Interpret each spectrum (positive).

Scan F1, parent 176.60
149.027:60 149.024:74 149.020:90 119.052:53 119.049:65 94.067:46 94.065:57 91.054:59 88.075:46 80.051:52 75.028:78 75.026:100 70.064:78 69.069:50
No annotation. Elutes at 16.4 min.

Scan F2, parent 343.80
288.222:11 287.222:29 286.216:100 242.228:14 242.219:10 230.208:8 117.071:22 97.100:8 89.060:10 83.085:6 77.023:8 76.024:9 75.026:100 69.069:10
By mass alone: 77.023 C2H5O3+, 69.069 C5H9+. Elutes at 16.4 min.

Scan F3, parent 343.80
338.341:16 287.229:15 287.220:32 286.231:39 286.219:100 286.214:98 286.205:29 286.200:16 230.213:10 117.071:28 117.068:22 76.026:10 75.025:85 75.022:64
Not annotated. Elutes at 16.3 min.

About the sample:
Method: in-house method, reversed-phase LC-HRMS
Run type: blank
